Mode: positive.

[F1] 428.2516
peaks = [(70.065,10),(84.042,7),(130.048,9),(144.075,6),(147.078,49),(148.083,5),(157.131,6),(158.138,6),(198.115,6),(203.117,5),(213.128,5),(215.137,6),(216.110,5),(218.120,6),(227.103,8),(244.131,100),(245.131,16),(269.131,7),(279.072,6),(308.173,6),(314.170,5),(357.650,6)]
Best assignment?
Ion C19H34N5O6+, likely [M+H]+ of C19H33N5O6; structure open. Class: Polypeptides. This scan alone may not settle the call. Confidence 0.91. Eluted at 1.7 min.
Structure candidates for C19H33N5O6 [M+H]+, most likely first: 0.09 CCC(C)C(NC(=O)C(C)N)C(=O)N1CCCC1C(=O)NC(CCC(N)=O)C(=O)O (in silico); 0.06 CC(C)CC(NC(=O)C(C)N)C(=O)N1CCCC1C(=O)NC(CCC(N)=O)C(=O)O (in silico); 0.85 something else
Annotated peaks: 314.170 C14H24N3O5+ loss of C5H10N2O; 308.173 C14H22N5O3+ loss of C5H12O3; 269.131 C16H17N2O2+ loss of C3H17N3O4; 244.131 C10H18N3O4+ loss of C9H16N2O2; 227.103 C10H15N2O4+; 218.120 C13H16NO2+; 216.110 C7H14N5O3+; 213.128 C15H17O+; 203.117 C12H15N2O+; 147.078 C5H11N2O3+; 144.075 C5H10N3O2+; 70.065 C4H8N+

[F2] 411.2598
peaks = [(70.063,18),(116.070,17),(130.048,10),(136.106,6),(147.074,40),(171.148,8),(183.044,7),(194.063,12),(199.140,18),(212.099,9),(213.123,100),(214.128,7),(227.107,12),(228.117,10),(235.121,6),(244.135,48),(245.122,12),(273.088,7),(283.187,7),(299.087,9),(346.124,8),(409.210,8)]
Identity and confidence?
Tentative composition C20H35N4O5+. Confidence 0.64. Eluted at 1.7 min.
Structure candidates for C20H34N4O5 [M+H]+, most likely first: 0.43 CC(C)C(N)C(=O)NC(C(=O)N1CCCC1C(=O)N1CCCC1C(=O)O)C(C)C; 0.57 something else
Annotated peaks: 245.122 C9H17N4O4+ loss of C11H18O; 235.121 C11H15N4O2+ loss of C9H20O3; 213.123 C10H17N2O3+ loss of C10H18N2O2; 183.044 C12H7O2+; 171.148 C9H19N2O+; 136.106 C4H14N3O2+; 116.070 C5H10NO2+

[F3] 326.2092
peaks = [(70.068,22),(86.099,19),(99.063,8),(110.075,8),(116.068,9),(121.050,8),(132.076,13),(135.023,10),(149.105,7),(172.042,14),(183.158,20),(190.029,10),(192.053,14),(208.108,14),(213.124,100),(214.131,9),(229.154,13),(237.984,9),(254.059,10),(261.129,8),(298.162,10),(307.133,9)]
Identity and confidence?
Tentative composition C16H28N3O4+. Confidence 0.56. Eluted at 1.7 min.
Structure candidates for C16H27N3O4 [M+H]+, most likely first: 0.39 Ile-Pro-Pro, CCC(C)C(N)C(=O)N1CCCC1C(=O)N1CCCC1C(=O)O; 0.10 Leu-Pro-Pro, CC(C)CC(N)C(=O)N1CCCC1C(=O)N1CCCC1C(=O)O; 0.51 something else
Annotated peaks: 229.154 C11H21N2O3+ loss of C5H7NO; 213.124 C10H17N2O3+ loss of C6H11NO; 208.108 C10H14N3O2+ loss of C6H14O2; 132.076 C4H10N3O2+ loss of C12H18O2; 121.050 C4H9O4+

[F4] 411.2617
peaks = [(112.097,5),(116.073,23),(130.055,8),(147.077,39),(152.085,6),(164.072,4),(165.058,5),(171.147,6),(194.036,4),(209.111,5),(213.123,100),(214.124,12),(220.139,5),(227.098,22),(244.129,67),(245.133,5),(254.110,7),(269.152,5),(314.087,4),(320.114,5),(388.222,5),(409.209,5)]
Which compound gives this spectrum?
Tentatively CC(C)C(N)C(=O)NC(C(=O)N1CCCC1C(=O)N1CCCC1C(=O)O)C(C)C or a related isomer (C20H34N4O5, [M+H]+). Class: Polypeptides. Confidence 0.66. Eluted at 1.8 min.
Structure candidates for C20H34N4O5 [M+H]+, most likely first: 0.66 CC(C)C(N)C(=O)NC(C(=O)N1CCCC1C(=O)N1CCCC1C(=O)O)C(C)C; 0.34 something else
Annotated peaks: 244.129 C10H18N3O4+ loss of C10H17NO; 214.124 C14H16NO+ loss of C6H19N3O4; 213.123 C10H17N2O3+ loss of C10H18N2O2; 209.111 C7H17N2O5+; 164.072 C9H10NO2+; 147.077 C5H11N2O3+

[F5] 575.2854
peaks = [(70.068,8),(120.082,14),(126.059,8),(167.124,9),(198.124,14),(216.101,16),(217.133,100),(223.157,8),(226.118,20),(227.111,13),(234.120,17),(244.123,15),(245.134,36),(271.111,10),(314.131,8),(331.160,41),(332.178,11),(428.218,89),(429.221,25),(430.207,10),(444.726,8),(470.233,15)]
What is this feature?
Tentatively NC(=O)CCC(NC(=O)C1CCCN1C(=O)C1CCCN1C(=O)C(N)Cc1ccccc1)C(=O)NC(CO)C(=O)O or a related isomer (C27H38N6O8, [M+H]+). This scan alone may not settle the call. Confidence 0.53. Eluted at 1.8 min.
Structure candidates for C27H38N6O8 [M+H]+, most likely first: 0.53 NC(=O)CCC(NC(=O)C1CCCN1C(=O)C1CCCN1C(=O)C(N)Cc1ccccc1)C(=O)NC(CO)C(=O)O; 0.47 something else
Annotated peaks: 470.233 C25H32N3O6+ loss of C2H7N3O2; 430.207 C21H28N5O5+ loss of C6H11NO3; 244.123 C5H18N5O6+; 234.120 C7H16N5O4+; 226.118 C10H16N3O3+; 217.133 C13H17N2O+; 216.101 C13H14NO2+; 198.124 C9H16N3O2+; 120.082 C8H10N+

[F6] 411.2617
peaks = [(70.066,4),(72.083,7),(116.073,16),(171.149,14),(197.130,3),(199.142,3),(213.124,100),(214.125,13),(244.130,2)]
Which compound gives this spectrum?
Likely CC(C)C(N)C(=O)NC(C(=O)N1CCCC1C(=O)N1CCCC1C(=O)O)C(C)C or a close isomer (C20H34N4O5, [M+H]+). Class: Polypeptides. Confidence 0.76. Eluted at 1.8 min.
Structure candidates for C20H34N4O5 [M+H]+, most likely first: 0.76 CC(C)C(N)C(=O)NC(C(=O)N1CCCC1C(=O)N1CCCC1C(=O)O)C(C)C; 0.24 something else
Annotated peaks: 213.124 C10H17N2O3+ loss of C10H18N2O2; 171.149 C9H19N2O+

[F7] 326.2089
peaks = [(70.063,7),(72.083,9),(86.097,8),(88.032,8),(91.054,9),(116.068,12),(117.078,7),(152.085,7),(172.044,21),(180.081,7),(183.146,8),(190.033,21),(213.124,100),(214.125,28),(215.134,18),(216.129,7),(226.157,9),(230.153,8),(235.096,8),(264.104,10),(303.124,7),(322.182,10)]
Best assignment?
Tentative composition C16H28N3O4+. Confidence 0.58. Eluted at 1.8 min.
Structure candidates for C16H27N3O4 [M+H]+, most likely first: 0.38 Ile-Pro-Pro, CCC(C)C(N)C(=O)N1CCCC1C(=O)N1CCCC1C(=O)O; 0.13 Leu-Pro-Pro, CC(C)CC(N)C(=O)N1CCCC1C(=O)N1CCCC1C(=O)O; 0.49 something else
Annotated peaks: 230.153 C15H20NO+ loss of CH8N2O3; 226.157 C11H20N3O2+ loss of C5H8O2; 213.124 C10H17N2O3+ loss of C6H11NO; 180.081 C13H10N+ loss of C3H18N2O4; 91.054 C7H7+; 86.097 C5H12N+

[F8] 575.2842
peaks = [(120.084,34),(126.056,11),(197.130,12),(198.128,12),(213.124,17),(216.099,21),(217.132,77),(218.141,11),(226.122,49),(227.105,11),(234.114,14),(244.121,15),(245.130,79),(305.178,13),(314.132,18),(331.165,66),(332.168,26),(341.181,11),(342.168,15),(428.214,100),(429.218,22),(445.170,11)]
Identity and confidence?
Tentatively NC(=O)CCC(NC(=O)C1CCCN1C(=O)C1CCCN1C(=O)C(N)Cc1ccccc1)C(=O)NC(CO)C(=O)O or a related isomer (C27H38N6O8, [M+H]+). This scan alone may not settle the call. Confidence 0.61. Eluted at 1.9 min.
Structure candidates for C27H38N6O8 [M+H]+, most likely first: 0.61 NC(=O)CCC(NC(=O)C1CCCN1C(=O)C1CCCN1C(=O)C(N)Cc1ccccc1)C(=O)NC(CO)C(=O)O; 0.39 something else
Annotated peaks: 445.170 C21H25N4O7+ loss of C6H14N2O; 331.165 C18H23N2O4+; 244.121 C12H14N5O+; 234.114 C13H16NO3+; 226.122 C15H16NO+; 216.099 C8H14N3O4+; 213.124 C10H17N2O3+; 198.128 C14H16N+; 197.130 C10H17N2O2+; 126.056 C6H8NO2+

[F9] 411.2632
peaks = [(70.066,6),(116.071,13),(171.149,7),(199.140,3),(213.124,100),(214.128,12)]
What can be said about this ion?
Likely CC(C)C(N)C(=O)NC(C(=O)N1CCCC1C(=O)N1CCCC1C(=O)O)C(C)C or a close isomer (C20H34N4O5, [M+H]+). Class: Polypeptides. Confidence 0.78. Eluted at 1.9 min.
Structure candidates for C20H34N4O5 [M+H]+, most likely first: 0.78 CC(C)C(N)C(=O)NC(C(=O)N1CCCC1C(=O)N1CCCC1C(=O)O)C(C)C; 0.22 something else
Annotated peaks: 213.124 C10H17N2O3+ loss of C10H18N2O2; 171.149 C9H19N2O+; 116.071 C5H10NO2+; 70.066 C4H8N+

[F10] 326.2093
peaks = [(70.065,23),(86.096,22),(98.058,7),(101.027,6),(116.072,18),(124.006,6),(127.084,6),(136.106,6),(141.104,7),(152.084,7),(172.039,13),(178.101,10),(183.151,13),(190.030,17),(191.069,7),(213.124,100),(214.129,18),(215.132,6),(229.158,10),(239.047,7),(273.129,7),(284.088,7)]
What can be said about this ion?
Tentative composition C16H28N3O4+. Confidence 0.58. Eluted at 1.9 min.
Structure candidates for C16H27N3O4 [M+H]+, most likely first: 0.34 Ile-Pro-Pro, CCC(C)C(N)C(=O)N1CCCC1C(=O)N1CCCC1C(=O)O; 0.18 Leu-Pro-Pro, CC(C)CC(N)C(=O)N1CCCC1C(=O)N1CCCC1C(=O)O; 0.48 something else
Annotated peaks: 213.124 C10H17N2O3+ loss of C6H11NO; 183.151 C10H19N2O+ loss of C6H9NO3; 172.039 C10H6NO2+ loss of C6H22N2O2; 141.104 C7H13N2O+ loss of C9H15NO3; 116.072 C5H10NO2+; 86.096 C5H12N+; 70.065 C4H8N+

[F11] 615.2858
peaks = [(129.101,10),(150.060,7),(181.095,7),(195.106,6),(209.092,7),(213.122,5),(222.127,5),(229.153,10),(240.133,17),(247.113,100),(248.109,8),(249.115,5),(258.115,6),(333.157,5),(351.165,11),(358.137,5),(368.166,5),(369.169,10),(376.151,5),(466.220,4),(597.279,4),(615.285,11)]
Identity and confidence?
Ion C26H43N6O9S+, likely [M+H]+ of C26H42N6O9S; structure open. This scan alone may not settle the call. Confidence 0.92. Eluted at 1.9 min.
Structure candidates for C26H42N6O9S [M+H]+, most likely first: 0.20 CSCCC(NC(=O)C1CCCN1C(=O)C(CCC(=O)O)NC(=O)C(CCCCN)NC(=O)C1CCC(=O)N1)C(=O)O (in silico); 0.80 something else
Annotated peaks: 615.285 C26H43N6O9S+ precursor; 229.153 C11H21N2O3+; 213.122 C10H17N2O3+; 209.092 C10H13N2O3+; 195.106 C8H19O3S+; 150.060 C5H12NO2S+; 129.101 C6H13N2O+

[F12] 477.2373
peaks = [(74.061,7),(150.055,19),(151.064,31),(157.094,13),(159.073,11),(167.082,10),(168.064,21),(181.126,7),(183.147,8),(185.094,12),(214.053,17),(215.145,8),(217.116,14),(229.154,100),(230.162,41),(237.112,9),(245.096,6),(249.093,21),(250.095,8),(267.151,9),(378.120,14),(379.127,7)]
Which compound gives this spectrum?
Ion C20H37N4O7S+, likely [M+H]+ of C20H36N4O7S; structure open. This scan alone may not settle the call. Confidence 0.80. Eluted at 1.9 min.
Structure candidates for C20H36N4O7S [M+H]+, most likely first: 0.07 CCC(C)C(NC(=O)C1CCCN1C(=O)C(CCS(C)=O)NC(=O)C(N)C(C)O)C(=O)O (in silico); 0.03 CC(C)CC(NC(=O)C1CCCN1C(=O)C(CCS(C)=O)NC(=O)C(N)C(C)O)C(=O)O (in silico); 0.90 something else
Annotated peaks: 379.127 C13H23N4O7S+ loss of C7H14; 229.154 C11H21N2O3+; 217.116 C9H17N2O4+; 214.053 C9H12NO3S+; 183.147 C10H19N2O+; 168.064 C8H10NO3+; 167.082 C8H11N2O2+; 150.055 C8H8NO2+; 74.061 C3H8NO+

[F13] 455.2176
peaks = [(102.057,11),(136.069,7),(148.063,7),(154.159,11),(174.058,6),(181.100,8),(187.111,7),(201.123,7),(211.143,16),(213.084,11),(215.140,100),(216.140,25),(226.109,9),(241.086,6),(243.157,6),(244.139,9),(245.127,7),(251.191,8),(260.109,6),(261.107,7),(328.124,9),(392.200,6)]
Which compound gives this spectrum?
Ion C20H31N4O8+, likely [M+H]+ of C20H30N4O8; structure open. This scan alone may not settle the call. Confidence 0.81. Eluted at 1.9 min.
Structure candidates for C20H30N4O8 [M+H]+, most likely first: 0.13 CC(C)C(NC(=O)C1CCCN1C(=O)C(CCC(=O)O)NC(=O)C1CCC(=O)N1)C(=O)O (in silico); 0.87 something else
Annotated peaks: 261.107 C10H17N2O6+ loss of C10H14N2O2; 243.157 C13H23O4+; 241.086 C15H13O3+; 226.109 C11H16NO4+; 216.140 C14H18NO+; 215.140 C10H19N2O3+; 213.084 C4H13N4O6+; 211.143 C11H19N2O2+; 201.123 C9H17N2O3+; 187.111 C13H15O+; 181.100 C14H13+; 154.159 C10H20N+

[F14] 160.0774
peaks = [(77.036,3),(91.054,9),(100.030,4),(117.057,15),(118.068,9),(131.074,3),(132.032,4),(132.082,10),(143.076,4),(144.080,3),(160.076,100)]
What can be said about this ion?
Ion C10H10NO+, likely [M+H]+ of C10H9NO; structure open. Confidence 0.84. Eluted at 1.9 min.
Structure candidates for C10H9NO [M+H]+, most likely first: 0.13 Echinopsine, Cn1ccc(=O)c2ccccc21; 0.05 Hydroxymethylquinoline, Cc1cc(O)c2ccccc2n1; 0.82 something else
Annotated peaks: 160.076 C10H10NO+ precursor; 132.082 C9H10N+ loss of CO; 91.054 C7H7+ loss of C3H3NO

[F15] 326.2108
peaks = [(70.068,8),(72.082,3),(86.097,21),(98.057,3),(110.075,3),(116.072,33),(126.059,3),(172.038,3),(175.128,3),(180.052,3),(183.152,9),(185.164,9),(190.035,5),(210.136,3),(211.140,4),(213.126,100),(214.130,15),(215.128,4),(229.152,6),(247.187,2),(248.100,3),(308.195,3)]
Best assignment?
Tentatively Ile-Pro-Pro, CCC(C)C(N)C(=O)N1CCCC1C(=O)N1CCCC1C(=O)O or a related isomer (C16H27N3O4, [M+H]+). Class: Polypeptides. Confidence 0.51. Eluted at 1.9 min.
Structure candidates for C16H27N3O4 [M+H]+, most likely first: 0.32 Ile-Pro-Pro, CCC(C)C(N)C(=O)N1CCCC1C(=O)N1CCCC1C(=O)O; 0.26 Leu-Pro-Pro, CC(C)CC(N)C(=O)N1CCCC1C(=O)N1CCCC1C(=O)O; 0.42 something else
Annotated peaks: 185.164 C10H21N2O+ loss of C6H7NO3; 116.072 C5H10NO2+; 86.097 C5H12N+

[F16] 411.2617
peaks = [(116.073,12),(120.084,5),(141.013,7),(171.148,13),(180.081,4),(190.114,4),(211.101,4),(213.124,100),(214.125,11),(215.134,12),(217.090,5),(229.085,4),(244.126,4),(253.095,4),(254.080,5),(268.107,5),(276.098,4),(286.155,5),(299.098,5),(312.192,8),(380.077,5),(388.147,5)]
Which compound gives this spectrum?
Tentatively CC(C)C(N)C(=O)NC(C(=O)N1CCCC1C(=O)N1CCCC1C(=O)O)C(C)C or a related isomer (C20H34N4O5, [M+H]+). Class: Polypeptides. This scan alone may not settle the call. Confidence 0.62. Eluted at 2.0 min.
Structure candidates for C20H34N4O5 [M+H]+, most likely first: 0.62 CC(C)C(N)C(=O)NC(C(=O)N1CCCC1C(=O)N1CCCC1C(=O)O)C(C)C; 0.38 something else
Annotated peaks: 312.192 C15H26N3O4+ loss of C5H9NO; 254.080 C10H12N3O5+ loss of C10H23N; 213.124 C10H17N2O3+ loss of C10H18N2O2; 171.148 C9H19N2O+

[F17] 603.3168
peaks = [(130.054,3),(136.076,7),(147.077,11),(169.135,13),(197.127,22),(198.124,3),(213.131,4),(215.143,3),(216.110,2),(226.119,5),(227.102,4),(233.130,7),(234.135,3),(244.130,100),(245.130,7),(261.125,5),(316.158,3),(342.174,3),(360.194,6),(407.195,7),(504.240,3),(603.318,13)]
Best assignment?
Likely CC(C)C(N)C(=O)N1CCCC1C(=O)NC(Cc1ccc(O)cc1)C(=O)N1CCCC1C(=O)NC(CCC(N)=O)C(=O)O or a close isomer (C29H42N6O8, [M+H]+). Class: Polypeptides. Confidence 0.76. Eluted at 2.0 min.
Structure candidates for C29H42N6O8 [M+H]+, most likely first: 0.76 CC(C)C(N)C(=O)N1CCCC1C(=O)NC(Cc1ccc(O)cc1)C(=O)N1CCCC1C(=O)NC(CCC(N)=O)C(=O)O; 0.24 something else
Annotated peaks: 603.318 C29H43N6O8+ precursor; 244.130 C10H18N3O4+; 226.119 C10H16N3O3+; 197.127 C10H17N2O2+; 169.135 C9H17N2O+; 147.077 C5H11N2O3+; 136.076 C8H10NO+

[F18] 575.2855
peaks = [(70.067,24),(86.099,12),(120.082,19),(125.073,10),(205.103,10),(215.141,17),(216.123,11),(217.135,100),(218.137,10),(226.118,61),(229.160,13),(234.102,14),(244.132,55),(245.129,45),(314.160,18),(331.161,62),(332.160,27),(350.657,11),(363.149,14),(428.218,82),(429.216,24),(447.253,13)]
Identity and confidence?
Tentative composition C27H39N6O8+. This scan alone may not settle the call. Confidence 0.66. Eluted at 2.0 min.
Structure candidates for C27H38N6O8 [M+H]+, most likely first: 0.48 NC(=O)CCC(NC(=O)C1CCCN1C(=O)C1CCCN1C(=O)C(N)Cc1ccccc1)C(=O)NC(CO)C(=O)O; 0.52 something else
Annotated peaks: 429.216 C22H29N4O5+ loss of C5H10N2O3; 363.149 C13H23N4O8+; 245.129 C14H17N2O2+; 234.102 C15H12N3+; 229.160 C16H21O+; 226.118 C10H16N3O3+; 217.135 C13H17N2O+; 120.082 C8H10N+; 70.067 C4H8N+

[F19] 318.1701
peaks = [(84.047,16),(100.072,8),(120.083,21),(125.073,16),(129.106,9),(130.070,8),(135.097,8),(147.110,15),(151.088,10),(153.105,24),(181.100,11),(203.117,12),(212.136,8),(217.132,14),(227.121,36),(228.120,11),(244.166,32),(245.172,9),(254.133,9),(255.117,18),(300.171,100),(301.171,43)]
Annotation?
Tentative composition C18H24NO4+. This scan alone may not settle the call. Some main peaks are unassigned, so the spectrum may be mixed. Eluted at 2.0 min.

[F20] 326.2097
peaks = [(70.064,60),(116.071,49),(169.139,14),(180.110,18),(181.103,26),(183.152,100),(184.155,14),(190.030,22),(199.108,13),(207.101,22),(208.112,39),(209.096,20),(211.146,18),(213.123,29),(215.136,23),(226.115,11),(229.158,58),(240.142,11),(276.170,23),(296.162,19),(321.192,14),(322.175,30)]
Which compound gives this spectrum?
Ion C16H28N3O4+, likely [M+H]+ of C16H27N3O4; structure open. This scan alone may not settle the call. Confidence 0.73. Eluted at 2.0 min.
Structure candidates for C16H27N3O4 [M+H]+, most likely first: 0.27 Ile-Pro-Pro, CCC(C)C(N)C(=O)N1CCCC1C(=O)N1CCCC1C(=O)O; 0.25 Leu-Pro-Pro, CC(C)CC(N)C(=O)N1CCCC1C(=O)N1CCCC1C(=O)O; 0.48 something else
Annotated peaks: 296.162 C14H22N3O4+ loss of C2H6; 276.170 C15H22N3O2+ loss of CH6O2; 213.123 C10H17N2O3+ loss of C6H11NO; 211.146 C11H19N2O2+ loss of C5H9NO2; 208.112 C15H14N+ loss of CH14N2O4; 207.101 C12H15O3+ loss of C4H13N3O; 199.108 C9H15N2O3+ loss of C7H13NO; 116.071 C5H10NO2+; 70.064 C4H8N+

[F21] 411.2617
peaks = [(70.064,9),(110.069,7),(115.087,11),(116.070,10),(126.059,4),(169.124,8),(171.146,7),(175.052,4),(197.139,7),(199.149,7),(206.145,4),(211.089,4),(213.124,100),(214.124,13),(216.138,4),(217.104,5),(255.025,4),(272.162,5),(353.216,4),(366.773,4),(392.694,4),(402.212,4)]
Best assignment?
Tentative composition C20H35N4O5+. Confidence 0.56. Eluted at 2.0 min.
Structure candidates for C20H34N4O5 [M+H]+, most likely first: 0.37 CC(C)C(N)C(=O)NC(C(=O)N1CCCC1C(=O)N1CCCC1C(=O)O)C(C)C; 0.63 something else
Annotated peaks: 353.216 C17H29N4O4+ loss of C3H6O; 216.138 C14H18NO+ loss of C6H17N3O4; 214.124 C14H16NO+ loss of C6H19N3O4; 213.124 C10H17N2O3+ loss of C10H18N2O2; 211.089 C13H11N2O+; 199.149 C15H19+; 197.139 C9H17N4O+; 169.124 C10H17O2+; 116.070 C5H10NO2+; 115.087 C5H11N2O+; 70.064 C4H8N+

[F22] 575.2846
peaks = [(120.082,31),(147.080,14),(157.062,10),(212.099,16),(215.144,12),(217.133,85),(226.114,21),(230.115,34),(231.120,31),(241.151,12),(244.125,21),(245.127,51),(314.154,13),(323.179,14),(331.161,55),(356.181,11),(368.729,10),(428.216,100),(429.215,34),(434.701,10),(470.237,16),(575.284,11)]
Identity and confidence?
Tentatively NC(=O)CCC(NC(=O)C1CCCN1C(=O)C1CCCN1C(=O)C(N)Cc1ccccc1)C(=O)NC(CO)C(=O)O or a related isomer (C27H38N6O8, [M+H]+). Class: Polypeptides. This scan alone may not settle the call. Confidence 0.70. Eluted at 2.0 min.
Structure candidates for C27H38N6O8 [M+H]+, most likely first: 0.70 NC(=O)CCC(NC(=O)C1CCCN1C(=O)C1CCCN1C(=O)C(N)Cc1ccccc1)C(=O)NC(CO)C(=O)O; 0.30 something else
Annotated peaks: 575.284 C27H39N6O8+ precursor; 470.237 C24H32N5O5+ loss of C3H7NO3; 429.215 C22H29N4O5+ loss of C5H10N2O3; 244.125 C5H18N5O6+; 241.151 C7H21N4O5+; 231.120 C7H15N6O3+; 226.114 C5H16N5O5+; 217.133 C13H17N2O+; 215.144 C15H19O+; 157.062 C6H9N2O3+; 147.080 C10H11O+; 120.082 C8H10N+

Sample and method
Species: Pseudomonas aeruginosa
Mass spectrometer: microTOF LC
Study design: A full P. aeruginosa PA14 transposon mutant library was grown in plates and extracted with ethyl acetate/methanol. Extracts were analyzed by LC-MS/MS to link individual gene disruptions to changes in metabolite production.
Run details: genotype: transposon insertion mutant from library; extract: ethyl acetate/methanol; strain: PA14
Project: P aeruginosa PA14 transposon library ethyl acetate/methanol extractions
